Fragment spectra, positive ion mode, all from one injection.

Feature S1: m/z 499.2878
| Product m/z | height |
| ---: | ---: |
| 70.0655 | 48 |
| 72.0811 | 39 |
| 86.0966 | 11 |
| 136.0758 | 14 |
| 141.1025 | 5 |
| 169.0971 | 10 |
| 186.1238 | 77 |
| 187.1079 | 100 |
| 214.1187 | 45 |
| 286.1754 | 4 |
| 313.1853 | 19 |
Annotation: Best ion formula, uncertain: C22H39N6O7+. This spectrum alone may not be enough to confirm it. Observed at 118 s.
Fragment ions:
- 70.0655: C4H8N+
- 72.0811: C4H10N+
- 86.0966: C5H12N+
- 136.0758: C8H10NO+
- 141.1025: C7H13N2O+
- 169.0971: C8H13N2O2+
- 186.1238: C8H16N3O2+
- 187.1079: C8H15N2O3+
- 214.1187: C9H16N3O3+
- 286.1754: C13H24N3O4+

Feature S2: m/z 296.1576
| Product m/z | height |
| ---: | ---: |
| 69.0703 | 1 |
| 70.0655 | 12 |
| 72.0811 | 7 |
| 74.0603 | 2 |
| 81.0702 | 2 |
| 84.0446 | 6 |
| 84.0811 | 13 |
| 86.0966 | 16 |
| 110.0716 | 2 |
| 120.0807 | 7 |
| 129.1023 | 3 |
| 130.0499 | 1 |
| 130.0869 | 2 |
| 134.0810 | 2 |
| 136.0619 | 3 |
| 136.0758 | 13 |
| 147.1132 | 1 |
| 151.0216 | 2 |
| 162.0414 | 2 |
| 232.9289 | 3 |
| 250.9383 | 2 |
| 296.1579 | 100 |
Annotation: Best ion formula, uncertain: C12H23N3NaO4+. This ion alone may not settle the call. Observed at 119 s.
Fragment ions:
- 69.0703: C5H9+
- 70.0655: C4H8N+
- 72.0811: C4H10N+
- 74.0603: C3H8NO+
- 81.0702: C6H9+
- 84.0446: C4H6NO+
- 84.0811: C5H10N+
- 86.0966: C5H12N+
- 110.0716: C5H8N3+
- 120.0807: C8H10N+
- 129.1023: C6H13N2O+
- 130.0499: C5H8NO3+
- 130.0869: C6H12NO2+
- 134.0810: C5H12NO3+
- 136.0758: C8H10NO+
- 147.1132: C6H15N2O2+
- 296.1579: precursor

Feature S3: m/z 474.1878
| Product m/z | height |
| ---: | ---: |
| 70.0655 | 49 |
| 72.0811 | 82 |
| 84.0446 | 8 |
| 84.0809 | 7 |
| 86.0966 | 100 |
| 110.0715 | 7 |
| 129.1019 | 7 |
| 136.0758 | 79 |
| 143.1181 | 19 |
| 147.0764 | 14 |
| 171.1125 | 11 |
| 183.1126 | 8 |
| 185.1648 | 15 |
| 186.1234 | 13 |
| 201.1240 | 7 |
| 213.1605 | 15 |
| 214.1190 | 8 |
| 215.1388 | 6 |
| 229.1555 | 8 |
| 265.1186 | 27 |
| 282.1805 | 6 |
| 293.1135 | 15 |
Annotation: By mass alone: 147.0764 C5H11N2O3+, 143.1181 C7H15N2O+, 136.0758 C8H10NO+, 110.0715 C5H8N3+, 86.0966 C5H12N+, 84.0809 C5H10N+, 84.0446 C4H6NO+, 72.0811 C4H10N+, 70.0655 C4H8N+. Often a marker: 136.0758 (tyrosine immonium), 86.0966 (leucine or isoleucine immonium), 70.0655 (proline immonium); isomers are possible. Formula: undetermined. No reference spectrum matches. Observed at 120 s.

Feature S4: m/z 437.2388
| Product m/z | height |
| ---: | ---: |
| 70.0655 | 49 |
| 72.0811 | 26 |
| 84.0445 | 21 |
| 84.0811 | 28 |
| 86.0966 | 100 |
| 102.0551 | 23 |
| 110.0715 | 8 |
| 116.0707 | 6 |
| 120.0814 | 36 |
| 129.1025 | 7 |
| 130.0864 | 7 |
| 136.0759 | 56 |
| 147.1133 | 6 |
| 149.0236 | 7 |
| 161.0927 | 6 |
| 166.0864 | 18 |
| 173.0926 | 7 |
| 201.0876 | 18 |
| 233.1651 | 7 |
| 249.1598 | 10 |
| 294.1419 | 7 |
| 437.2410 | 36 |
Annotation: By mass alone: 173.0926 C7H13N2O3+, 161.0927 C6H13N2O3+, 147.1133 C6H15N2O2+, 136.0759 C8H10NO+, 130.0864 C6H12NO2+, 129.1025 C6H13N2O+, 120.0814 C8H10N+, 116.0707 C5H10NO2+, 110.0715 C5H8N3+, 102.0551 C4H8NO2+, 86.0966 C5H12N+, 84.0811 C5H10N+, 84.0445 C4H6NO+, 72.0811 C4H10N+, 70.0655 C4H8N+. Often a marker: 136.0759 (tyrosine immonium), 120.0814 (phenylalanine immonium), 86.0966 (leucine or isoleucine immonium); isomers are possible. Formula candidates: C21H33N4O6+ (97% of fragment height). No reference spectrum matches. Observed at 121 s.

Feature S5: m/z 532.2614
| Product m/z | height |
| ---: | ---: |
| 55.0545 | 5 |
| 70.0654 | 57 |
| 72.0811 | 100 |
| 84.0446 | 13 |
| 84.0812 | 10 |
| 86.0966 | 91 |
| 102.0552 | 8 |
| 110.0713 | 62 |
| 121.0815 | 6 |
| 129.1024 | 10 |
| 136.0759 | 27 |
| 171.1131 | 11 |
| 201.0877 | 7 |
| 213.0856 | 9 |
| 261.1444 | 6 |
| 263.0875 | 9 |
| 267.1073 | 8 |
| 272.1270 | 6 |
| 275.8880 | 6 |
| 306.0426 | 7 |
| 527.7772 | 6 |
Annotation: By mass alone: 171.1131 C8H15N2O2+, 136.0759 C8H10NO+, 129.1024 C6H13N2O+, 110.0713 C5H8N3+, 102.0552 C4H8NO2+, 86.0966 C5H12N+, 84.0812 C5H10N+, 84.0446 C4H6NO+, 72.0811 C4H10N+, 70.0654 C4H8N+, 55.0545 C4H7+. Often a marker: 136.0759 (tyrosine immonium), 110.0713 (histidine immonium), 86.0966 (leucine or isoleucine immonium); isomers are possible. Formula candidates: C22H38N5O10+ (88% of fragment height). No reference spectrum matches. Observed at 121 s.

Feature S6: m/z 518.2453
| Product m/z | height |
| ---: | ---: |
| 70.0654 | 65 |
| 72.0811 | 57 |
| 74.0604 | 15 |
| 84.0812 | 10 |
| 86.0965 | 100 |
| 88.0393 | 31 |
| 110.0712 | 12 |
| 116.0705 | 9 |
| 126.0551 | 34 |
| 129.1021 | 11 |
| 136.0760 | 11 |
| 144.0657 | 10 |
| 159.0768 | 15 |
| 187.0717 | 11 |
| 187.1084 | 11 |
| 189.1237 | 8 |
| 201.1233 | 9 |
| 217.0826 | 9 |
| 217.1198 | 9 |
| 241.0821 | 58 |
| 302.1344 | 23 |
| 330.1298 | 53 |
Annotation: By mass alone: 159.0768 C6H11N2O3+, 144.0657 C6H10NO3+, 136.0760 C8H10NO+, 129.1021 C6H13N2O+, 126.0551 C6H8NO2+, 116.0705 C5H10NO2+, 110.0712 C5H8N3+, 88.0393 C3H6NO2+, 86.0965 C5H12N+, 84.0812 C5H10N+, 74.0604 C3H8NO+, 72.0811 C4H10N+, 70.0654 C4H8N+. Often a marker: 86.0965 (leucine or isoleucine immonium), 70.0654 (proline immonium); isomers are possible. Formula: undetermined. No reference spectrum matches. Observed at 125 s.

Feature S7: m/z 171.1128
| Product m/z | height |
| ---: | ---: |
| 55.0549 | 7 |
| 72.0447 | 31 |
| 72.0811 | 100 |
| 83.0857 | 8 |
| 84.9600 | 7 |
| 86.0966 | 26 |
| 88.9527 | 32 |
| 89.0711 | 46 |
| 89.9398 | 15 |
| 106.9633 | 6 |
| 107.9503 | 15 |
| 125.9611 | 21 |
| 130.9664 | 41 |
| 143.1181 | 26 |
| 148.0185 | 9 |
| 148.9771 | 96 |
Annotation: Ion C8H15N2O2+, likely [M+H]+ of C8H14N2O2; structure open. Observed at 126 s.
Fragment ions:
- 55.0549: C4H7+
- 72.0447: C3H6NO+ (loss of C5H9NO)
- 72.0811: C4H10N+ (loss of C4H5NO2)
- 83.0857: C6H11+ (loss of C2H4N2O2)
- 86.0966: C5H12N+ (loss of C3H3NO2)
- 89.0711: C3H9N2O+ (loss of C5H6O)
- 143.1181: C7H15N2O+ (loss of CO)
Chance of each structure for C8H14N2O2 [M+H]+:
- 2-methyl-5-propan-2-yl-2,5-dihydropyrazine-3,6-diol, CC1N=C(O)C(C(C)C)N=C1O 0.06
- 3-(2-methylpropyl)piperazine-2,5-dione, CC(C)CC1NC(=O)CNC1=O 0.04
- not listed 0.90

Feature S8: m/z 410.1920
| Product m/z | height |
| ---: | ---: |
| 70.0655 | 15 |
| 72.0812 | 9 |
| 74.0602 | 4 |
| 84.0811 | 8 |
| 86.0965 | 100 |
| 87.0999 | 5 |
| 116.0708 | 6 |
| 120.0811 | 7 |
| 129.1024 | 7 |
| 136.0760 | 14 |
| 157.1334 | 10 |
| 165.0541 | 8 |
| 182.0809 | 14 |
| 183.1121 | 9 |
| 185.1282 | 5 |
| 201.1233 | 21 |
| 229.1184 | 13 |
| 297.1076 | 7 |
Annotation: [M+H]+ of C19H27N3O7; a weak lead is Ile-Asp-Tyr, CCC(C)C(N)C(=O)NC(CC(=O)O)C(=O)NC(Cc1ccc(O)cc1)C(=O)O or something close to it. Likely class: Polypeptides. Observed at 127 s.
Fragment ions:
- 70.0655: C4H8N+
- 72.0812: C4H10N+
- 74.0602: C3H8NO+
- 84.0811: C5H10N+
- 86.0965: C5H12N+
- 116.0708: C5H10NO2+
- 120.0811: C8H10N+
- 129.1024: C6H13N2O+
- 136.0760: C8H10NO+
- 157.1334: C8H17N2O+
- 165.0541: C9H9O3+
- 182.0809: C9H12NO3+
- 183.1121: C9H15N2O2+
- 185.1282: C9H17N2O2+
- 201.1233: C9H17N2O3+
- 229.1184: C10H17N2O4+
- 297.1076: C13H17N2O6+
Chance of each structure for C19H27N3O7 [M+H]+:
- Ile-Asp-Tyr, CCC(C)C(N)C(=O)NC(CC(=O)O)C(=O)NC(Cc1ccc(O)cc1)C(=O)O 0.37
- Leu-Asp-Tyr, CC(C)CC(N)C(=O)NC(CC(=O)O)C(=O)NC(Cc1ccc(O)cc1)C(=O)O 0.08
- not listed 0.55

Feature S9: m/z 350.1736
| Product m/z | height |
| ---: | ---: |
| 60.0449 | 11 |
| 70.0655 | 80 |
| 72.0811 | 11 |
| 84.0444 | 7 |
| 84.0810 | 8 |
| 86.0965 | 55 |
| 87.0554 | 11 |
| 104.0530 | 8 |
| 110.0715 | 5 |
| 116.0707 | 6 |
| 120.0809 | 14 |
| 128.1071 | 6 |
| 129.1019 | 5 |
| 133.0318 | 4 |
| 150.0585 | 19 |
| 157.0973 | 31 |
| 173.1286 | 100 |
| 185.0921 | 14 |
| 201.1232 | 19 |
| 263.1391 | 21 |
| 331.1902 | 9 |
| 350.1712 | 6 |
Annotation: Ion C14H28N3O5S+, likely [M+H]+ of C14H27N3O5S; structure open. Observed at 128 s.
Fragment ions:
- 60.0449: C2H6NO+
- 70.0655: C4H8N+
- 72.0811: C4H10N+
- 84.0444: C4H6NO+
- 84.0810: C5H10N+
- 86.0965: C5H12N+
- 87.0554: C3H7N2O+
- 104.0530: C4H10NS+
- 110.0715: C5H8N3+
- 116.0707: C5H10NO2+
- 120.0809: C8H10N+
- 128.1071: C7H14NO+
- 129.1019: C6H13N2O+
- 133.0318: C5H9O2S+
- 150.0585: C5H12NO2S+
- 157.0973: C7H13N2O2+
- 173.1286: C8H17N2O2+
- 185.0921: C8H13N2O3+
- 201.1232: C9H17N2O3+
- 263.1391: C14H19N2O3+ (loss of H9NO2S)
- 350.1712: precursor
Chance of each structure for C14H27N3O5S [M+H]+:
- Ser-Ile-Met, CCC(C)C(NC(=O)C(N)CO)C(=O)NC(CCSC)C(=O)O 0.30
- Ser-Leu-Met, CSCCC(NC(=O)C(CC(C)C)NC(=O)C(N)CO)C(=O)O 0.16
- not listed 0.54

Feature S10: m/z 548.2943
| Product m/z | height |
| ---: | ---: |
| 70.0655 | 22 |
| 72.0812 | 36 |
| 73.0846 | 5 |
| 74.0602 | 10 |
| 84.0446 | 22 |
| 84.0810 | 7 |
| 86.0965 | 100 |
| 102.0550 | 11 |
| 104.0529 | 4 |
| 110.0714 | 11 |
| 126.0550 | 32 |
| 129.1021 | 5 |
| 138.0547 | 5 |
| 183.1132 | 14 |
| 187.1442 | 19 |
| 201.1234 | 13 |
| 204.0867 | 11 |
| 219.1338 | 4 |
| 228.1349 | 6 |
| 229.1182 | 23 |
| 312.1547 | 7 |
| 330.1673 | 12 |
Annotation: Ion C23H42N5O10+, likely [M+H]+ of C23H41N5O10; structure open. This scan alone may not settle the call. Observed at 130 s.
Fragment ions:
- 70.0655: C4H8N+
- 72.0812: C4H10N+
- 74.0602: C3H8NO+
- 84.0446: C4H6NO+
- 84.0810: C5H10N+
- 86.0965: C5H12N+
- 102.0550: C4H8NO2+
- 110.0714: C5H8N3+
- 126.0550: C6H8NO2+
- 129.1021: C6H13N2O+
- 138.0547: C7H8NO2+
- 183.1132: C9H15N2O2+
- 187.1442: C9H19N2O2+
- 201.1234: C9H17N2O3+
- 204.0867: C8H14NO5+
- 219.1338: C9H19N2O4+
- 228.1349: C10H18N3O3+
- 229.1182: C10H17N2O4+
- 312.1547: C14H22N3O5+

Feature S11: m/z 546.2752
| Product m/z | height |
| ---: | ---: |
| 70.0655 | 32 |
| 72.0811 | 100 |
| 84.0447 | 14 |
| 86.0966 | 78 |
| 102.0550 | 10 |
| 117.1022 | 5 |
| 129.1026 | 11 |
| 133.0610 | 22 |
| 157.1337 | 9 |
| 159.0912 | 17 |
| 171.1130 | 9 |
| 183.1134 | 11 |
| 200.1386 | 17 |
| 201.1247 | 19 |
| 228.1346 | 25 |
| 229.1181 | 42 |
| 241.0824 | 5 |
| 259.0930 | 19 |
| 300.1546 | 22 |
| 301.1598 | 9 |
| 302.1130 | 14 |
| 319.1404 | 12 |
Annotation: By mass alone: 171.1130 C8H15N2O2+, 159.0912 C10H11N2+, 157.1337 C8H17N2O+, 129.1026 C6H13N2O+, 102.0550 C4H8NO2+, 86.0966 C5H12N+, 84.0447 C4H6NO+, 72.0811 C4H10N+, 70.0655 C4H8N+. Often a marker: 159.0912 (tryptophan immonium), 86.0966 (leucine or isoleucine immonium), 70.0655 (proline immonium); isomers are possible. Formula: undetermined. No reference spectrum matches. Observed at 131 s.

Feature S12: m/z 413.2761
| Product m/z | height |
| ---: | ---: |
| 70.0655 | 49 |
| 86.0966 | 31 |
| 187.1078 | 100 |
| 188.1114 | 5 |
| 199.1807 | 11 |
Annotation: [M+H]+ of C20H36N4O5; a weak lead is CCC(C)C(NC(=O)C(N)CC(C)C)C(=O)N1CCCC1C(=O)NC(C)C(=O)O or something close to it. Observed at 131 s.
Fragment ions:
- 70.0655: C4H8N+
- 86.0966: C5H12N+
- 187.1078: C8H15N2O3+
- 199.1807: C11H23N2O+
Chance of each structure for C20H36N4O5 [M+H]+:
- CCC(C)C(NC(=O)C(N)CC(C)C)C(=O)N1CCCC1C(=O)NC(C)C(=O)O 0.18
- CCC(C)C(N)C(=O)NC(C(=O)N1CCCC1C(=O)NC(C)C(=O)O)C(C)CC (in silico) 0.06
- not listed 0.76

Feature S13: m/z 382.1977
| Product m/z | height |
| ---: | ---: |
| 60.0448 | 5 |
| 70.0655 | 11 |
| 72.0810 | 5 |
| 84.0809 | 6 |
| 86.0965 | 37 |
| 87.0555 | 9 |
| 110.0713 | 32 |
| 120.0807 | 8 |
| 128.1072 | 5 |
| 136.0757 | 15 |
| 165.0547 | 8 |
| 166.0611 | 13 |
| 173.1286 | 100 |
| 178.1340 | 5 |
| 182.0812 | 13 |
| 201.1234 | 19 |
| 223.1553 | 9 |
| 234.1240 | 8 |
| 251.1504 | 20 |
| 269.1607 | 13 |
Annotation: Ion C18H28N3O6+, likely [M+H]+ of C18H27N3O6; structure open. Observed at 133 s.
Fragment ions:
- 60.0448: C2H6NO+
- 70.0655: C4H8N+
- 72.0810: C4H10N+
- 84.0809: C5H10N+
- 86.0965: C5H12N+
- 87.0555: C3H7N2O+
- 110.0713: C5H8N3+
- 120.0807: C8H10N+
- 128.1072: C7H14NO+
- 136.0757: C8H10NO+
- 165.0547: C9H9O3+
- 166.0611: C7H8N3O2+
- 173.1286: C8H17N2O2+
- 178.1340: C10H16N3+
- 182.0812: C9H12NO3+
- 201.1234: C9H17N2O3+
- 234.1240: C12H16N3O2+
Chance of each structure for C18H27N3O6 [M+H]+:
- Ser-Leu-Tyr, CC(C)CC(NC(=O)C(N)CO)C(=O)NC(Cc1ccc(O)cc1)C(=O)O 0.30
- Ser-Ile-Tyr, CCC(C)C(NC(=O)C(N)CO)C(=O)NC(Cc1ccc(O)cc1)C(=O)O 0.12
- not listed 0.58

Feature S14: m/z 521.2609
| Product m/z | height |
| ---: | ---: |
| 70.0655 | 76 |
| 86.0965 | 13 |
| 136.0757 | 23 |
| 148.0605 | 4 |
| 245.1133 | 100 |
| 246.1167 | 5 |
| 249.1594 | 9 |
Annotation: By mass alone: 136.0757 C8H10NO+, 86.0965 C5H12N+, 70.0655 C4H8N+. Often a marker: 136.0757 (tyrosine immonium), 70.0655 (proline immonium); isomers are possible. Formula candidates: C25H37N4O8+ (95% of fragment height). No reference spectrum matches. Observed at 136 s.

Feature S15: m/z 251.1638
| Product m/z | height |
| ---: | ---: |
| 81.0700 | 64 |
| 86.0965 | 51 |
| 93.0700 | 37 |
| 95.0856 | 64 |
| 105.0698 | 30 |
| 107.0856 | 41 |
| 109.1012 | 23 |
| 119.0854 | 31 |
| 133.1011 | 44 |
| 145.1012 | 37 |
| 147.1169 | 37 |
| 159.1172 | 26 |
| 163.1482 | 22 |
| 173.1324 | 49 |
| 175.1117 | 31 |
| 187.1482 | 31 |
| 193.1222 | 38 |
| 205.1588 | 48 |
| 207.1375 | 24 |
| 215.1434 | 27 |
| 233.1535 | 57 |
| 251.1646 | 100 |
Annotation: Neutral losses: H2O to 233.1535, 2 H2O to 215.1434, CH2O2 to 205.1588, CH2O2 + H2O to 187.1482. By mass alone: 173.1324 C13H17+, 163.1482 C12H19+, 159.1172 C12H15+, 147.1169 C11H15+, 145.1012 C11H13+, 133.1011 C10H13+, 119.0854 C9H11+, 109.1012 C8H13+, 107.0856 C8H11+, 105.0698 C8H9+, 95.0856 C7H11+, 93.0700 C7H9+, 86.0965 C5H12N+, 81.0700 C6H9+. Often a marker: 86.0965 (leucine or isoleucine immonium); isomers are possible. Formula: undetermined. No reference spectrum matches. Observed at 140 s.
